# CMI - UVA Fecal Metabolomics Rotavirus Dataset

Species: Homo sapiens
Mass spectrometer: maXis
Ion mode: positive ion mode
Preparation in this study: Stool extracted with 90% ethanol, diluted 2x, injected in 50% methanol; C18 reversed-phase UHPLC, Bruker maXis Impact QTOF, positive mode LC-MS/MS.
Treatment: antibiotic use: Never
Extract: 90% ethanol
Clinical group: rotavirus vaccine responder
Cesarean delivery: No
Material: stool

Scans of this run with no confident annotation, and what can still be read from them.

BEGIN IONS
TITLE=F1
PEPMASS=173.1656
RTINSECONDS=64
77.8778 1
86.0959 37 C5H12N+ loss of C4H9NO
87.1046 2
88.0747 2
100.0761 3 C5H10NO+ loss of C4H11N
101.0725 1
103.1233 7 C5H15N2+ loss of C4H6O
109.0988 1
126.0966 1
137.0615 1
155.0935 1
156.1389 29 C9H18NO+ loss of NH3
157.1445 1
173.1663 100 C9H21N2O+ (precursor)
END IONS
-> Tentative composition C9H21N2O+. This spectrum alone may not be enough to confirm it. (p = 0.58)

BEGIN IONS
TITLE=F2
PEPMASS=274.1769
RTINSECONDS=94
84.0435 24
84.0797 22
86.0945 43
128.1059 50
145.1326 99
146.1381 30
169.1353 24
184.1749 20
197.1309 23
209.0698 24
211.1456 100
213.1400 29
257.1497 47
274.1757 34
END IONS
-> Tentative composition C12H24N3O4+.

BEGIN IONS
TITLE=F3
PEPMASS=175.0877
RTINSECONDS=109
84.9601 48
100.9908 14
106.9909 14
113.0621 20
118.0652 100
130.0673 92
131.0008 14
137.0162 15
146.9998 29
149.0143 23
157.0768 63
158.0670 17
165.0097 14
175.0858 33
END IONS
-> Tentative composition C10H11N2O+. This spectrum alone may not be enough to confirm it. Much of the strong signal is not assigned to this ion.

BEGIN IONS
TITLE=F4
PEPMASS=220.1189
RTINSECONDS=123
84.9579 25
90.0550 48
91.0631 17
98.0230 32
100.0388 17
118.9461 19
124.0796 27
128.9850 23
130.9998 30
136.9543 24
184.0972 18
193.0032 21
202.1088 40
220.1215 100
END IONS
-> Precursor loses H2O to 202.1088, 2 H2O to 184.0972. Fragments with one fitting formula: 90.0550 C3H8NO2+.

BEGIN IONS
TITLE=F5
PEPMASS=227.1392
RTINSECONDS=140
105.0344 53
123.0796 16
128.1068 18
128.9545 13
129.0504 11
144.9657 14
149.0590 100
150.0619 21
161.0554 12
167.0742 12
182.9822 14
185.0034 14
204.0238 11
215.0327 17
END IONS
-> Tentative composition C11H19N2O3+. This spectrum alone may not be enough to confirm it.

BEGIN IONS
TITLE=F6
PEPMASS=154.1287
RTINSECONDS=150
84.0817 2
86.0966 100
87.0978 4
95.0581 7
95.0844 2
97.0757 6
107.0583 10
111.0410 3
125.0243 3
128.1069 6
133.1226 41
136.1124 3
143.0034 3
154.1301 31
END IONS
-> No confident match or formula.

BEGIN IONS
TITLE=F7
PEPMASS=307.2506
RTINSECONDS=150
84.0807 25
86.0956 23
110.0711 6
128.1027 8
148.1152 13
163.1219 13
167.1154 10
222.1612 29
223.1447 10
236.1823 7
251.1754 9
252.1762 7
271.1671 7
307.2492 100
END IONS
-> Fragments with one fitting formula: 110.0711 C5H8N3+, 84.0807 C5H10N+. Possible markers: 110.0711 (histidine immonium), 84.0807 (lysine or pipecolate immonium).

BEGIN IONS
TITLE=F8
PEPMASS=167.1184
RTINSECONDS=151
80.0487 10 C5H6N+ loss of C4H9NO
84.0801 4 C5H10N+ loss of C4H5NO
84.9589 8
86.0968 13 C5H12N+ loss of C4H3NO
108.0451 8 C6H6NO+ loss of C3H9N
119.0611 4 C7H7N2+ loss of C2H8O
120.0809 13 C8H10N+ loss of CH5NO
122.0966 38 C8H12N+ loss of CH3NO
139.1231 25 C8H15N2+ loss of CO
140.1217 5
149.0628 5
150.0896 20
151.0948 5
167.1180 100 C9H15N2O+ (precursor)
END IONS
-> Likely formula C9H14N2O ([M+H]+, ion C9H15N2O+). (p = 0.82)

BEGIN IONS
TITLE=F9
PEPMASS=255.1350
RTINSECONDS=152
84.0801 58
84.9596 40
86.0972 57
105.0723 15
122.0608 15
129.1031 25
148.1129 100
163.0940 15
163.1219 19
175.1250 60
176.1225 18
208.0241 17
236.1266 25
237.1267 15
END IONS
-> Tentative composition C12H19N2O4+.

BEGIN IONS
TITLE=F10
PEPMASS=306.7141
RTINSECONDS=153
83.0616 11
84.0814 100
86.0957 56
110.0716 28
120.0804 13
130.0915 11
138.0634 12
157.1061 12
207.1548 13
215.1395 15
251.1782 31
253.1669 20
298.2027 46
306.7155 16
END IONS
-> Fragments with one fitting formula: 84.0814 C5H10N+. Possible markers: 84.0814 (lysine or pipecolate immonium).

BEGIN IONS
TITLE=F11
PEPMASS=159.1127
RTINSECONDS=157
81.0706 9 C6H9+ loss of CH6N2O2
84.0804 84 C5H10N+ loss of C2H5NO2
86.0960 14 C5H12N+ loss of C2H3NO2
97.0647 67 C6H9O+ loss of CH6N2O
98.0963 27 C6H12N+ loss of CH3NO2
99.0804 6 C6H11O+ loss of CH4N2O
112.1116 6
123.0807 6
129.1149 10
141.0921 100
142.0864 40 C7H12NO2+ loss of NH3
143.0900 6
144.0825 21
159.1116 20 C7H15N2O2+ (precursor)
END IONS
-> Tentative composition C7H15N2O2+. (p = 0.74)

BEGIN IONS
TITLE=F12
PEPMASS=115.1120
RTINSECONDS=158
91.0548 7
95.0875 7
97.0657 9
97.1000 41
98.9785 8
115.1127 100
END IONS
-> Likely formula C7H14O ([M+H]+, ion C7H15O+).

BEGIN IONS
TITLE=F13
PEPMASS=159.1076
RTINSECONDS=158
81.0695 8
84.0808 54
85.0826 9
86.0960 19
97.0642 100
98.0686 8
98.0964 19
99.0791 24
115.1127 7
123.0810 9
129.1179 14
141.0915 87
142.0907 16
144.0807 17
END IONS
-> Fragments with one fitting formula: 98.0964 C6H12N+, 86.0960 C5H12N+, 84.0808 C5H10N+. Possible markers: 86.0960 (leucine or isoleucine immonium), 84.0808 (lysine or pipecolate immonium).

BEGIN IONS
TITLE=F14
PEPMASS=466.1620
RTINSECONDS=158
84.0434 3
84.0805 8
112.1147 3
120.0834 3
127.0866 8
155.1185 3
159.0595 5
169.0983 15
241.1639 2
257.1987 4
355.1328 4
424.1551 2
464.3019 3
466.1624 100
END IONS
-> Fragments with one fitting formula: 155.1185 C8H15N2O+, 84.0805 C5H10N+. Possible markers: 84.0805 (lysine or pipecolate immonium).

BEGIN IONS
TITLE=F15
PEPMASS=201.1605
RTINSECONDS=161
86.0969 78 C5H12N+
114.0899 11
128.1078 50 C7H14NO+ loss of C3H7NO
131.1191 17 C6H15N2O+ loss of C4H6O
138.0906 9
142.1239 24 C8H16NO+ loss of C2H5NO
145.1346 90 C7H17N2O+ loss of C3H4O
146.1369 13
154.0869 9
159.1497 33 C8H19N2O+ loss of C2H2O
183.1009 7
183.1503 13 C10H19N2O+ loss of H2O
184.1349 14
201.1610 100 C10H21N2O2+ (precursor)
END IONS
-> Likely formula C10H20N2O2 ([M+H]+, ion C10H21N2O2+). A better scan would help confirm this. (p = 0.78)

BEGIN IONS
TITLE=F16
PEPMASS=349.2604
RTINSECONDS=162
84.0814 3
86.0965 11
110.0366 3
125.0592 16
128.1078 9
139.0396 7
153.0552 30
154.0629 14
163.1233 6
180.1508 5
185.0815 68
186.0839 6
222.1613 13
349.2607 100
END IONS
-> Fragments with one fitting formula: 163.1233 C10H15N2+, 139.0396 C7H7O3+, 128.1078 C7H14NO+, 86.0965 C5H12N+. Possible markers: 86.0965 (leucine or isoleucine immonium).

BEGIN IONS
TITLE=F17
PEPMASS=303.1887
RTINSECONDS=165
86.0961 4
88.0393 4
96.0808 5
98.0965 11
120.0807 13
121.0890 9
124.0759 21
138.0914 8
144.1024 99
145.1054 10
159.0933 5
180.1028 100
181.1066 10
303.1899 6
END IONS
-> Fragments with one fitting formula: 120.0807 C8H10N+, 98.0965 C6H12N+.

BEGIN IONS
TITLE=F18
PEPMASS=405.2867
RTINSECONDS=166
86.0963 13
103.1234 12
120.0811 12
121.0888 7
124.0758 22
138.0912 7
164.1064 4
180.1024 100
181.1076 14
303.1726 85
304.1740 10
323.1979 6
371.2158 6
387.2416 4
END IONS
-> Fragments with one fitting formula: 120.0811 C8H10N+, 103.1234 C5H15N2+, 86.0963 C5H12N+. Tentative formulas, best first: C22H37N4O3+, score 0.28.

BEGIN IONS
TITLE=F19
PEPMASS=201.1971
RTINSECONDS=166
84.0810 9 C5H10N+
86.0971 56 C5H12N+
93.0708 10 C7H9+
95.0843 7
99.0801 9 C6H11O+
103.1228 14 C5H15N2+ loss of C6H10O
125.0856 16
126.0890 8
160.0786 6
165.0886 5
180.1019 13
183.1397 9
184.1739 15
201.1968 100 C11H25N2O+ (precursor)
END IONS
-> Likely formula C11H24N2O ([M+H]+, ion C11H25N2O+). (p = 0.79)

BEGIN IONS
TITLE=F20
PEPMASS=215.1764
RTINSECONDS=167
86.0961 42 C5H12N+
107.0494 11 C7H7O+
124.0774 22
128.1071 43 C7H14NO+ loss of C4H9NO
138.0928 9
145.1346 100 C7H17N2O+ loss of C4H6O
146.1397 9
156.1376 26
162.1125 29
168.1415 13
170.1543 21 C10H20NO+ loss of CH3NO
173.1668 11
195.1655 11
215.1796 36
END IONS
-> Likely formula C11H22N2O2 ([M+H]+, ion C11H23N2O2+). Likely class: Carboxylic acids and derivatives. (p = 0.89).
Candidates for C11H22N2O2 [M+H]+, with the chance of each: 11% CCCC(=O)NCCCCCNC(C)=O (in silico); 3% CC(=O)NCCCCCNC(=O)C(C)C (in silico); 86% something else

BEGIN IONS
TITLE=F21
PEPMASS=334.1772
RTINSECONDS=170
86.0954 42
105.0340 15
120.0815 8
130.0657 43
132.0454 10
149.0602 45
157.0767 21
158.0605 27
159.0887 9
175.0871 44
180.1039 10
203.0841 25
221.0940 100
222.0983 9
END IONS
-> Fragments with one fitting formula: 157.0767 C10H9N2+, 130.0657 C9H8N+, 120.0815 C8H10N+. Possible markers: 130.0657 (indole methylene).

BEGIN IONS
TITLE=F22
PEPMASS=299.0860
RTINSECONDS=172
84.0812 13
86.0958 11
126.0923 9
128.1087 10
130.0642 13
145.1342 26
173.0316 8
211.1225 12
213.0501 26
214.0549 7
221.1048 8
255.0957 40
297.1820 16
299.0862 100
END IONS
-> Precursor loses CO2 to 255.0957. Fragments with one fitting formula: 84.0812 C5H10N+. Possible markers: 84.0812 (lysine or pipecolate immonium).

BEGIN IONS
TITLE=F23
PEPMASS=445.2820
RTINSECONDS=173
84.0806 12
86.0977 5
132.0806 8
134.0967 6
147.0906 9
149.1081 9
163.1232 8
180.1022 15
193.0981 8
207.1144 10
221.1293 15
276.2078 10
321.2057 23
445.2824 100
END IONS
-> Fragments with one fitting formula: 163.1232 C10H15N2+, 149.1081 C9H13N2+, 134.0967 C9H12N+, 132.0806 C9H10N+, 84.0806 C5H10N+. Possible markers: 84.0806 (lysine or pipecolate immonium). Tentative formulas, best first: C24H37N4O4+, score 0.11.

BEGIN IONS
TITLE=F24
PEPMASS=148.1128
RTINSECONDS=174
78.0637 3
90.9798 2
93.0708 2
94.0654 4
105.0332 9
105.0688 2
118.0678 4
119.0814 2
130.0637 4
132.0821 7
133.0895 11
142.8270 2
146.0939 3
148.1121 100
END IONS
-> Likely formula C10H13N ([M+H]+, ion C10H14N+).

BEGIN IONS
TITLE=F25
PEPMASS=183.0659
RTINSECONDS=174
77.0395 8 C6H5+
86.0970 10
95.0494 48 C6H7O+ loss of C3H4O3
105.0465 8
123.0447 100 C7H7O2+ loss of C2H4O2
125.0621 9
139.0386 7 C7H7O3+ loss of C2H4O
140.0463 38 C7H8O3+•
153.0570 33
154.0621 7
155.0697 82 C8H11O3+ loss of CO
156.0756 11
165.0550 9 C9H9O3+ loss of H2O
183.0665 34 C9H11O4+ (precursor)
END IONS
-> Likely formula C9H10O4 ([M+H]+, ion C9H11O4+). A better scan would help confirm this. (p = 0.92).
Candidates for C9H10O4 [M+H]+, with the chance of each: 26% Syringaldehyde, COc1cc(C=O)cc(OC)c1O; 3% 5-hydroxy-2,4-dimethoxybenzaldehyde, COc1cc(OC)c(C=O)cc1O; 3% 4-hydroxy-2,5-dimethoxybenzaldehyde, COc1cc(C=O)c(OC)cc1O; 68% something else

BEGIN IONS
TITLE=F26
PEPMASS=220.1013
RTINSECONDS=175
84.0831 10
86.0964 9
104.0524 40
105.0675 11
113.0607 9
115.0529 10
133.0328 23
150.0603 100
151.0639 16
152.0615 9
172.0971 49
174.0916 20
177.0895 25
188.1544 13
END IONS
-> Likely formula C9H17NO3S ([M+H]+, ion C9H18NO3S+). Much of the strong signal is not assigned to this ion.

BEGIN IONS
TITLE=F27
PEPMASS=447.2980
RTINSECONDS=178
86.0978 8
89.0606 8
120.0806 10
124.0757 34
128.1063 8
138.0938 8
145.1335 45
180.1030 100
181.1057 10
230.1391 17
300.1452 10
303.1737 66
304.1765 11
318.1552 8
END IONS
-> Fragments with one fitting formula: 120.0806 C8H10N+, 89.0606 C4H9O2+. Tentative formulas, best first: C24H39N4O4+, score 0.08.

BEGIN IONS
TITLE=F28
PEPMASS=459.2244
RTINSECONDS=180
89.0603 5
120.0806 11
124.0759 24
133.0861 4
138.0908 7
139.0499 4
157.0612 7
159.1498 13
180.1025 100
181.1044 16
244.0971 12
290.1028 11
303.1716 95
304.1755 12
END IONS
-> Fragments with one fitting formula: 159.1498 C8H19N2O+, 157.0612 C6H9N2O3+, 124.0759 C7H10NO+, 120.0806 C8H10N+, 89.0603 C4H9O2+.

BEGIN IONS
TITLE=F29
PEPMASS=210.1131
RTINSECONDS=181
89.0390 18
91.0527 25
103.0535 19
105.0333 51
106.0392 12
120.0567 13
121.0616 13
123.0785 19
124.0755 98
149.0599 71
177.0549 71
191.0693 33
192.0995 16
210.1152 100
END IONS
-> Tentative formulas, best first: C11H16NO3+, score 0.83. Top candidate: [M+H]+ of C11H15NO3. Assuming C11H16NO3+: fragments: 149.0599 C9H9O2+, 124.0755 C7H10NO+, 105.0333 C7H5O+, 89.0390 C7H5+.
